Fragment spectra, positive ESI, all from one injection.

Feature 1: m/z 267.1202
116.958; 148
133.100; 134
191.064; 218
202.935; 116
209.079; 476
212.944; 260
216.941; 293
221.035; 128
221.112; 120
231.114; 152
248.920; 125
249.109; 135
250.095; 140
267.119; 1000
Neutral losses: H2O to 249.109. No confident formula. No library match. RT 384 s.

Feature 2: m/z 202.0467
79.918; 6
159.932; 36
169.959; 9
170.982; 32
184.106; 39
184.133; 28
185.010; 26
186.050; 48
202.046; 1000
Best ion formula, uncertain: C9H9NNaO3+. This ion alone may not settle the call. RT 388 s.

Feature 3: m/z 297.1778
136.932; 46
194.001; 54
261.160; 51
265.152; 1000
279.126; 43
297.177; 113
Best ion formula, uncertain: C13H26N2NaO4+. RT 392 s.
Assigned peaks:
  265.152 C12H22N2NaO3+ (CH4O lost)
  297.177 precursor

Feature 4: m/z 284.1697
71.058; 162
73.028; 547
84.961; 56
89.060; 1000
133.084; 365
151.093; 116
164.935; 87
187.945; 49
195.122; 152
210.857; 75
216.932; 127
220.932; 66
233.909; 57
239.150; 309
Best ion formula, uncertain: C11H26NO7+. This ion alone may not settle the call. RT 396 s.
Assigned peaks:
  73.028 C3H5O2+
  89.060 C4H9O2+
  133.084 C6H13O3+
  195.122 C8H19O5+ (C3H7NO2 lost)

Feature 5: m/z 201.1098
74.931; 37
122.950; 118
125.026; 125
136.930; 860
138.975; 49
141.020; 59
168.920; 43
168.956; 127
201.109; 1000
Reads as inorganic or metal-containing ion. RT 396 s.

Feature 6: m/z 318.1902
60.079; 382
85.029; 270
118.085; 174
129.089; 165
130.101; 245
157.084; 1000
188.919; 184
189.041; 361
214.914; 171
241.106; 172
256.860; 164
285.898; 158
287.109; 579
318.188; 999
Best ion formula, uncertain: C15H28NO6+. This spectrum alone may not be enough to confirm it. RT 397 s.

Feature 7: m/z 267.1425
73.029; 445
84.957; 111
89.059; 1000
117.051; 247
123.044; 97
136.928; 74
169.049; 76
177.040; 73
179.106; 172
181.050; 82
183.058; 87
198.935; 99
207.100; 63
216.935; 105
C11H23O7+; most likely C11H22O7 as [M+H]+. No structure assigned. RT 397 s.
Ranked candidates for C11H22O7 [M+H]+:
  CC(OCCOCCOCCOCCO)C(=O)O (in silico) (9%)
  COC(=O)COCCOCCOCCOCCO (6%)
  O=C(O)CCOCCOCCOCCOCCO (in silico) (3%)
  not listed (82%)
Assigned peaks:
  73.029 C3H5O2+
  89.059 C4H9O2+
  123.044 C7H7O2+
  169.049 C8H9O4+ (C3H14O3 lost)

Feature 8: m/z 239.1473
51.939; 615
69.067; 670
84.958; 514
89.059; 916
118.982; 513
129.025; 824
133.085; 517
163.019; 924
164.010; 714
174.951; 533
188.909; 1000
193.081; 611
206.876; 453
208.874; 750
Best ion formula, uncertain: C10H23O6+. This spectrum alone may not be enough to confirm it. Some main peaks are unassigned, so the spectrum may be mixed. RT 397 s.

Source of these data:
Species: Mus musculus
MS platform: 6545 Q-TOF LC/MS
Material: bronchoalveolar lavage fluid
Health: ARDS model
Extract: chloroform-methanol-water (1:3:1)
Latitude and longitude as deposited: 40.00 N, 83.02 W
Treatment: sham (no EV treatment)
Dataset: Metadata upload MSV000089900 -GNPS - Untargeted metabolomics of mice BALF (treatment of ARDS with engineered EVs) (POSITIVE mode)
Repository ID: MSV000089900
